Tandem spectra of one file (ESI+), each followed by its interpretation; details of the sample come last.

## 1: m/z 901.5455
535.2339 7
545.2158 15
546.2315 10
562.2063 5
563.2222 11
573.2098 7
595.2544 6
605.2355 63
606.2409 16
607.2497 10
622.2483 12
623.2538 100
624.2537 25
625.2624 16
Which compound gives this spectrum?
Best ion formula, uncertain: C55H73N4O7+. A better scan would help confirm this. Elutes at 11.3 min.

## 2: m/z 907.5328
537.2264 5
553.2207 100
554.2239 39
555.2331 27
556.2305 5
597.2113 5 C34H30N4NaO5+
599.2253 5
628.2266 4
629.2368 33
630.2384 13
631.2552 14
907.5356 19 precursor
What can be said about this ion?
Best ion formula, uncertain: C55H72N4NaO6+. Elutes at 11.3 min.
Candidates for C55H72N4O6 [M+Na]+, with the chance of each: Pheophytin-b, C=Cc1c(C)c2cc3nc(c4c5[nH]c(cc6nc(cc1[nH]2)C(C=O)=C6CC)c(C)c5C(=O)C4C(=O)OC)C(CCC(=O)OCC=C(C)CCCC(C)CCCC(C)CCCC(C)C)C3C (0.12) | other (0.88)

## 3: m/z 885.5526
533.2464 2
547.2802 1 C32H39N2O6+
575.2670 4 C35H35N4O4+
576.2597 1 C36H36N2O5+•
592.2768 2
593.2660 4 C36H37N2O6+
605.2318 1
611.2517 2
611.2781 1 C41H39O5+
825.5421 3 C54H71N3O4+•
826.5328 2
827.5300 2
828.5523 2 C53H72N4O4+•
885.5529 100 precursor
Annotation?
Best ion formula, uncertain: C55H73N4O6+. Likely class: Tetrapyrroles and derivatives. Elutes at 11.1 min.
Candidates for C55H72N4O6 [M+H]+, with the chance of each: CCC1c2cc3[nH]c4c(c3C)C(=O)C(C(=O)OC)=c4c3nc(cc4[nH]c(cc(n2)C1C)c(=C(C)O)c4C)C(C)C3CCC(=O)OCC=C(C)CCCC(C)CCC=C(C)CCC=C(C)C (0.19) | CC=C1c2cc3[nH]c4c(c3C)C(=O)C(C(=O)OC)=c4c3nc(cc4[nH]c(cc(n2)C1C)c(=C(C)O)c4C)C(C)C3CCC(=O)OCC=C(C)CCCC(C)CCCC(C)CCC=C(C)C (0.14) | CC=C1c2cc3[nH]c4c(c5nc(cc6[nH]c(cc(n2)C1C)c(C(C)=O)c6C)C(C)C5CCC(=O)OCC=C(C)CCCC(C)CCCC(C)CCC=C(C)C)C(C(=O)OC)=C(O)c4c3C (0.09) | CCC1c2cc3[nH]c4c(c5nc(cc6[nH]c(cc(n2)C1C)c(C(C)=O)c6C)C(C)C5CCC(=O)OCC=C(C)CCCC(C)CCC=C(C)CCC=C(C)C)C(C(=O)OC)=C(O)c4c3C (0.08) | other (0.50)

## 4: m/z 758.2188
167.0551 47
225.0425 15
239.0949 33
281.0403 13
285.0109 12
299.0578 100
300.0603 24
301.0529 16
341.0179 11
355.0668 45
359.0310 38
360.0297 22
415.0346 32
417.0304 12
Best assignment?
Reads as siloxane background ion. Elutes at 11.6 min.

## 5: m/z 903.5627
492.2507 18
519.2325 17
520.2488 49 C34H34NO4+
521.2440 18 C33H33N2O4+
591.2589 26 C35H35N4O5+
593.2736 21 C35H37N4O5+
606.2826 52 C38H40NO6+
607.2868 20
623.2527 33 C35H35N4O7+
635.2892 19 C37H39N4O6+
885.5562 36 C55H73N4O6+ (H2O lost)
886.5455 20
901.5403 24
903.5627 100 precursor
Identity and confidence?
Ion C55H75N4O7+, likely [M+H]+ of C55H74N4O7; structure open. A better scan would help confirm this. Elutes at 10.5 min.

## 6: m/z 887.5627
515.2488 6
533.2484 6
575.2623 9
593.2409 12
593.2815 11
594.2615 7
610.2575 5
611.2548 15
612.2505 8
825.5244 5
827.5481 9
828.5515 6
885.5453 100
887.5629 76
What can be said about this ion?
Best ion formula, uncertain: C55H75N4O6+. A better scan would help confirm this. Elutes at 11.1 min.

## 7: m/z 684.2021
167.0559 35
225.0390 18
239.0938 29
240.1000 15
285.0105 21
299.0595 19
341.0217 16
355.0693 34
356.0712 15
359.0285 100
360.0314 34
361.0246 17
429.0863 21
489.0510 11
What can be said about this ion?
Reads as siloxane background ion. Elutes at 10.7 min.

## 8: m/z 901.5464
520.2390 14 C38H32O2+•
531.2339 11 C30H33N3O6+•
559.2490 15 C37H35O5+
575.2609 12 C32H37N3O7+•
591.2575 53 C35H35N4O5+
592.2554 12 C36H36N2O6+•
625.2535 14
661.2982 15 C39H41N4O6+
662.2838 13 C39H40N3O7+
851.5214 11
883.5266 38
884.5338 11
885.5419 14
901.5489 100 precursor
What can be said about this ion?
Best ion formula, uncertain: C55H73N4O7+. A better scan would help confirm this. Elutes at 10.9 min.
Candidates for C55H72N4O7 [M+H]+, with the chance of each: C=CC1=C(C)C2=NC1=CC1=NC(=C(CC)C1=CO)C=c1[nH]c3c(c1C)C(=O)C(O)(C(=O)OC)C=3C1=NC(=C2)C(C)C1CCC(=O)OCC=C(C)CCCC(C)CCCC(C)CCCC(C)C (0.13) | C=CC1=C(C)C2=NC1=CC1=NC(=CC3=NC4=C(C5=NC(=C2)C(C)C5CCC(=O)OCC=C(C)CCCC(C)CCCC(C)CCCC(C)C)C2(C(=O)OC)OOC2(O)C4=C3C)C(CC)=C1C (0.06) | C=CC1=C(C)C2=NC1=CC1=NC(=CC3=NC4=C(C5=NC(=C2)C(C)C5CCC(=O)OCC=C(C)CCCC(C)CCCC(C)CCCC(C)C)C(O)(C(=O)OC)OC(=O)C4=C3C)C(CC)=C1C (in silico) (0.03) | other (0.78)

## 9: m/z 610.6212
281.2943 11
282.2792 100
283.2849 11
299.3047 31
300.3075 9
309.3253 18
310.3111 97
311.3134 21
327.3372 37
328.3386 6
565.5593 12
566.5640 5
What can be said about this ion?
Candidate ion formulas, none certain: C38H80N3O2+ (63% of fragment height). Elutes at 11.4 min.

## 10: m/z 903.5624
492.2486 15 C28H34N3O5+
520.2454 34
521.2471 19
563.2299 11 C33H31N4O5+
575.2645 13 C35H35N4O4+
592.2611 14
593.2751 15 C35H37N4O5+
606.2756 30
607.2758 25
623.2456 19
675.3163 51 C40H43N4O6+
676.3123 12 C41H44N2O7+•
886.5560 13 C55H74N4O6+•
903.5610 100 precursor
Annotation?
Ion C55H75N4O7+, likely [M+H]+ of C55H74N4O7; structure open. Elutes at 10.5 min.

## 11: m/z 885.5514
531.2352 4
547.2352 75 C33H31N4O4+
548.2360 28
549.2441 9
550.2482 4
579.2583 10 C34H35N4O5+
591.2643 5
606.2495 27 C35H34N4O6+•
607.2541 100 C35H35N4O6+
608.2588 34
609.2652 17
610.2740 4
857.5608 4
885.5547 19 precursor
Best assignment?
Ion C55H73N4O6+, likely [M+H]+ of C55H72N4O6; structure open. Likely class: Tetrapyrroles and derivatives. Elutes at 11.4 min.
Candidates for C55H72N4O6 [M+H]+, with the chance of each: C=CC1=C(C)C2=NC1=CC1=NC(=C(CC)C1=CO)C=c1[nH]c3c(c1C)C(=O)C(C(=O)OC)C=3C1=NC(=C2)C(C)C1CCC(=O)OCC=C(C)CCCC(C)CCCC(C)CCCC(C)C (0.30) | C=CC1=C(C)C2=NC1=CC1=NC(=CC3=NC4=C(C5=NC(=C2)C(C)C5CCC(=O)OCC=C(C)CCCC(C)CCCC(C)CCCC(C)C)C(O)(C(=O)OC)C(=O)C4=C3C)C(CC)=C1C (0.07) | C=CC1=C2C=C3N=C(C=c4[nH]c5c(c4C)C(=O)C(C(=O)OC)C=5C4=NC(=CC(=N2)C1=CO)C(C)C4CCC(=O)OCC=C(C)CCCC(C)CCCC(C)CCCC(C)C)C(CC)=C3C (0.04) | other (0.59)

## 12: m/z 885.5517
547.2341 84 C33H31N4O4+
548.2376 31
549.2397 5
575.2607 5
579.2574 6 C34H35N4O5+
591.2546 3
606.2454 24 C35H34N4O6+•
607.2534 100 C35H35N4O6+
608.2592 38
609.2635 12
857.5558 4 C54H73N4O5+ (CO lost)
885.5492 30 precursor
What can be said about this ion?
Ion C55H73N4O6+, likely [M+H]+ of C55H72N4O6; structure open. Likely class: Tetrapyrroles and derivatives. Elutes at 11.4 min.
Candidates for C55H72N4O6 [M+H]+, with the chance of each: C=CC1=C(C)C2=NC1=CC1=NC(=C(CC)C1=CO)C=c1[nH]c3c(c1C)C(=O)C(C(=O)OC)C=3C1=NC(=C2)C(C)C1CCC(=O)OCC=C(C)CCCC(C)CCCC(C)CCCC(C)C (0.30) | C=CC1=C(C)C2=NC1=CC1=NC(=CC3=NC4=C(C5=NC(=C2)C(C)C5CCC(=O)OCC=C(C)CCCC(C)CCCC(C)CCCC(C)C)C(O)(C(=O)OC)C(=O)C4=C3C)C(CC)=C1C (0.07) | C=CC1=C2C=C3N=C(C=c4[nH]c5c(c4C)C(=O)C(C(=O)OC)C=5C4=NC(=CC(=N2)C1=CO)C(C)C4CCC(=O)OCC=C(C)CCCC(C)CCCC(C)CCCC(C)C)C(CC)=C3C (0.04) | other (0.59)

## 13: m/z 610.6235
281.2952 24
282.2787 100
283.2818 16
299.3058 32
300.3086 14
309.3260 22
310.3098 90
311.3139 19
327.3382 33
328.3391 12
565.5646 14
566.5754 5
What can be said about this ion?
Candidate ion formulas, none certain: C38H80N3O2+ (70% of fragment height). The first would be C38H79N3O2 as [M+H]+. If C38H80N3O2+: fragment formulas: 565.5646 C36H73N2O2+, 327.3382 C20H43N2O+, 310.3098 C20H40NO+, 309.3260 C20H41N2+, 299.3058 C18H39N2O+, 282.2787 C18H36NO+, 281.2952 C18H37N2+. Precursor loses C2H7N to 565.5646. Elutes at 11.4 min.

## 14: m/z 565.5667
281.2984 15
282.2799 100 C18H36NO+
283.2798 16
299.3038 12
300.3123 9
309.3232 18
310.3109 89 C20H40NO+
311.3134 23
327.3374 16 C20H43N2O+
328.3472 5
Which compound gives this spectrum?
Likely N-[2-(hexadecanoylamino)ethyl]octadecanamide, CCCCCCCCCCCCCCCCCC(=O)NCCNC(=O)CCCCCCCCCCCCCCC or a close isomer (C36H72N2O2, [M+H]+). Likely class: Fatty Acyls. Elutes at 11.4 min.
Candidates for C36H72N2O2 [M+H]+, with the chance of each: N-[2-(hexadecanoylamino)ethyl]octadecanamide, CCCCCCCCCCCCCCCCCC(=O)NCCNC(=O)CCCCCCCCCCCCCCC (0.73) | other (0.27)

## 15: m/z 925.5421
551.2158 19
552.2191 14
553.2194 17
569.2120 15 C30H32N3NaO7+•
571.2383 12 C31H36N2NaO7+
595.1929 10
601.2484 8
627.2237 9 C35H32N4NaO6+
629.2354 11 C35H34N4NaO6+
645.2308 100 C35H34N4NaO7+
646.2347 40
647.2429 27
923.5191 25
925.5446 26 precursor
What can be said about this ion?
Ion C55H74N4NaO7+, likely [M+Na]+ of C55H74N4O7; structure open. Likely class: Tetrapyrroles and derivatives. This ion alone may not settle the call. Elutes at 11.1 min.

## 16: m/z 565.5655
281.2939 17 C18H37N2+
282.2798 86 C18H36NO+
283.2830 19
299.3007 15
300.3067 4
309.3269 15 C20H41N2+
310.3110 100 C20H40NO+
311.3131 22
327.3341 19
328.3425 6
Annotation?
Likely N-[2-(hexadecanoylamino)ethyl]octadecanamide, CCCCCCCCCCCCCCCCCC(=O)NCCNC(=O)CCCCCCCCCCCCCCC or a close isomer (C36H72N2O2, [M+H]+). Likely class: Fatty Acyls. Elutes at 11.4 min.
Candidates for C36H72N2O2 [M+H]+, with the chance of each: N-[2-(hexadecanoylamino)ethyl]octadecanamide, CCCCCCCCCCCCCCCCCC(=O)NCCNC(=O)CCCCCCCCCCCCCCC (0.73) | other (0.27)

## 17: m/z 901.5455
545.2190 24 C33H29N4O4+
546.2160 11 C34H30N2O5+•
547.2313 12
561.2131 14 C33H29N4O5+
573.2029 16 C35H29N2O6+
605.2382 100 C35H33N4O6+
606.2405 45
607.2485 19
608.2637 17 C37H38NO7+
621.2291 14
623.2544 44
624.2625 19
625.2600 9
885.5432 15
Best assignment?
Ion C55H73N4O7+, likely [M+H]+ of C55H72N4O7; structure open. Likely class: Tetrapyrroles and derivatives. Elutes at 11.1 min.
Candidates for C55H72N4O7 [M+H]+, with the chance of each: C=Cc1c(C)c2cc3nc(c4c5[nH]c(cc6nc(cc1[nH]2)C(C=O)=C6CC)c(C)c5C(=O)C4(O)C(=O)OC)C(CCC(=O)OCC=C(C)CCCC(C)CCCC(C)CCCC(C)C)C3C (0.52) | other (0.48)

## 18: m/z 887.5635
190.9013 6
533.2553 12 C33H33N4O3+
534.2601 6
549.2491 11 C33H33N4O4+
575.2645 8 C35H35N4O4+
592.2628 16
593.2752 25 C35H37N4O5+
594.2835 13 C37H40NO6+
608.2625 7 C35H36N4O6+•
609.2726 20 C35H37N4O6+
610.2728 7
869.5578 9 C55H73N4O5+ (H2O lost)
870.5605 7 C55H74N4O5+•
887.5670 100 precursor
Identity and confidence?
Ion C55H75N4O6+, likely [M+H]+ of C55H74N4O6; structure open. A better scan would help confirm this. Elutes at 10.7 min.
Candidates for C55H74N4O6 [M+H]+, with the chance of each: Bacteriochlorophyll B, CC=C1c2cc3[nH]c4c(c3C)C(=O)C(C(=O)OC)c4c3nc(cc4[nH]c(cc(n2)C1C)c(C(C)=O)c4C)C(C)C3CCC(=O)OCC=C(C)CCCC(C)CCCC(C)CCCC(C)C (0.12) | C=Cc1c(=CO)c2cc3nc(c4c5nc(cc6[nH]c(cc1[nH]2)c(C)c6CC)=C(C)C5=C(O)C4C(=O)OC)C(CCC(=O)OCC=C(C)CCCC(C)CCCC(C)CCCC(C)C)C3C (0.03) | C=Cc1c2[nH]c(c1C)C=C1NC(=C3c4[nH]c(c(C)c4C(=O)C3C(=O)OC)C=c3[nH]c(c(C=O)c3CC)=C2)C(CCC(=O)OCC=C(C)CCCC(C)CCCC(C)CCCC(C)C)C1C (0.03) | other (0.82)

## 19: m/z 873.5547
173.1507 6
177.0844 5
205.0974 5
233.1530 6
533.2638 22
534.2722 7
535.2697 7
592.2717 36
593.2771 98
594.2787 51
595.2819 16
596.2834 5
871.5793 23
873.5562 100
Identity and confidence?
Reads as siloxane background ion. A better scan would help confirm this. Elutes at 10.6 min.

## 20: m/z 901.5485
545.2209 24 C35H31NO5+•
563.2291 26 C33H31N4O5+
564.2267 5
573.2111 6 C34H29N4O5+
595.2577 10 C34H35N4O6+
605.2429 43 C37H35NO7+•
606.2460 18
607.2484 14
622.2538 10 C36H36N3O7+
623.2477 100 C35H35N4O7+
624.2488 46
625.2494 12
875.5767 5
901.5358 5
Identity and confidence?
Tentatively C=CC1=C(C)C2=NC1=CC1=NC(=C(CC)C1=CO)C=c1[nH]c3c(c1C)C(=O)C(O)(C(=O)OC)C=3C1=NC(=C2)C(C)C1CCC(=O)OCC=C(C)CCCC(C)CCCC(C)CCCC(C)C or a related isomer (C55H72N4O7, [M+H]+). Elutes at 11.3 min.
Candidates for C55H72N4O7 [M+H]+, with the chance of each: C=CC1=C(C)C2=NC1=CC1=NC(=C(CC)C1=CO)C=c1[nH]c3c(c1C)C(=O)C(O)(C(=O)OC)C=3C1=NC(=C2)C(C)C1CCC(=O)OCC=C(C)CCCC(C)CCCC(C)CCCC(C)C (0.56) | other (0.44)

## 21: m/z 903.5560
519.2444 32
520.2478 28 C34H34NO4+
521.2548 11
531.2310 14
548.2327 10
591.2549 40
592.2585 15
606.2863 100 C38H40NO6+
607.2932 30 C36H39N4O5+
703.3421 11
883.5651 12
886.5384 11 C55H72N3O7+ (NH3 lost)
901.5397 25
903.5642 86 precursor
Best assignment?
Ion C55H75N4O7+, likely [M+H]+ of C55H74N4O7; structure open. A better scan would help confirm this. Elutes at 10.9 min.

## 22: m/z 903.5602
460.2238 22 C27H30N3O4+
492.2508 23
505.2185 14 C28H31N3O6+•
519.2367 29
520.2441 100 C29H34N3O6+
521.2467 32
548.2751 17 C31H38N3O6+
575.2640 16 C35H35N4O4+
593.2731 11 C35H37N4O5+
606.2816 87 C38H40NO6+
607.2851 33
635.2835 15 C37H39N4O6+
886.5562 23 C55H74N4O6+•
903.5613 88 precursor
Best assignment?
Ion C55H75N4O7+, likely [M+H]+ of C55H74N4O7; structure open. A better scan would help confirm this. Elutes at 10.7 min.

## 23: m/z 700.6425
95.0862 7 C7H11+
252.2655 8
264.2687 33 C18H34N+
265.2534 28 C18H33O+
282.2775 100 C18H36NO+
283.2788 32
300.2948 38
318.2984 15 C18H40NO3+
340.2870 11
646.5996 8 C38H80NO6+ (C4H6 lost)
665.6278 8
682.6276 28
683.6260 18
700.6464 12 precursor
Annotation?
Tentatively the lipid Cer 42:0;O5 (C42H85NO6, [M+H]+). Elutes at 11.5 min.

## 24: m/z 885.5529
190.8988 8
531.2468 6 C31H35N2O6+
533.2686 8 C36H37O4+
549.2032 11 C33H29N2O6+
550.2232 8 C34H32NO6+
592.2628 17
593.2791 21 C37H39NO6+•
594.2806 10
607.2570 7 C35H35N4O6+
609.2271 33
610.2434 9
825.5322 16 C53H69N4O4+ (C2H4O2 lost)
826.5248 8 C54H70N2O5+•
885.5469 100 precursor
Best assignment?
Best ion formula, uncertain: C55H73N4O6+. Elutes at 10.8 min.
Candidates for C55H72N4O6 [M+H]+, with the chance of each: Pheophytin-b, C=Cc1c(C)c2cc3nc(c4c5[nH]c(cc6nc(cc1[nH]2)C(C=O)=C6CC)c(C)c5C(=O)C4C(=O)OC)C(CCC(=O)OCC=C(C)CCCC(C)CCCC(C)CCCC(C)C)C3C (0.30) | other (0.70)

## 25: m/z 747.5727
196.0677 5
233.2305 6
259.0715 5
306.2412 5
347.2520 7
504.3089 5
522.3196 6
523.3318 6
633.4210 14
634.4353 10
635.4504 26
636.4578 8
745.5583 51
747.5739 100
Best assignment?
Candidate ion formulas, none certain: C40H79N2O10+ (55% of fragment height). Elutes at 11.1 min.

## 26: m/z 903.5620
460.2237 18 C27H30N3O4+
492.2510 24
505.2211 13
519.2393 28
520.2456 87
521.2490 26
548.2767 16
575.2645 14 C35H35N4O4+
593.2749 14 C35H37N4O5+
606.2836 81 C38H40NO6+
607.2855 31
885.5521 14 C55H73N4O6+ (H2O lost)
886.5570 20 C55H74N4O6+•
903.5604 100 precursor
Which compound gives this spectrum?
Ion C55H75N4O7+, likely [M+H]+ of C55H74N4O7; structure open. A better scan would help confirm this. Elutes at 10.7 min.

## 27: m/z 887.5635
190.9011 3
533.2560 7 C33H33N4O3+
548.2999 4 C33H42NO6+
549.2166 5 C34H31NO6+•
575.2680 5 C37H37NO5+•
592.2649 4 C35H36N4O5+•
593.2729 13 C35H37N4O5+
594.2629 6
609.2396 8
611.2487 4
827.5512 4
869.5608 3 C55H73N4O5+ (H2O lost)
885.5532 8
887.5649 100 precursor
Identity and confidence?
Ion C55H75N4O6+, likely [M+H]+ of C55H74N4O6; structure open. Likely class: Tetrapyrroles and derivatives. A better scan would help confirm this. Elutes at 10.8 min.

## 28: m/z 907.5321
553.2213 100
554.2248 36
555.2297 8
597.2075 5 C34H30N4NaO5+
628.2263 3
629.2341 31 C35H34N4NaO6+
630.2398 11
907.5330 12 precursor
Best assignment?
Best ion formula, uncertain: C55H72N4NaO6+. Elutes at 11.4 min.
Candidates for C55H72N4O6 [M+Na]+, with the chance of each: Pheophytin-b, C=Cc1c(C)c2cc3nc(c4c5[nH]c(cc6nc(cc1[nH]2)C(C=O)=C6CC)c(C)c5C(=O)C4C(=O)OC)C(CCC(=O)OCC=C(C)CCCC(C)CCCC(C)CCCC(C)C)C3C (0.13) | other (0.87)

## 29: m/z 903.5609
460.2232 23 C27H30N3O4+
461.2283 8
492.2513 32
519.2379 23
520.2438 100 C29H34N3O6+
521.2477 29
548.2747 15 C31H38N3O6+
575.2629 13 C35H35N4O4+
593.2723 11 C35H37N4O5+
606.2808 61 C36H38N4O5+•
607.2874 20
635.2798 11
886.5660 19
903.5603 52 precursor
What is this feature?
Ion C55H75N4O7+, likely [M+H]+ of C55H74N4O7; structure open. A better scan would help confirm this. Elutes at 10.7 min.

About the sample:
Source: Atta texana
Acquired on: maXis
This injection: setting: fungus garden layer B; extract: dichloromethane-methanol (2:1); method: C18 reversed phase LC, maXis Q-TOF, ESI positive; material: fungus garden
Title: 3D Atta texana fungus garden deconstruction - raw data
Keywords: Atta texana, Fungus-growing Atta texana
MassIVE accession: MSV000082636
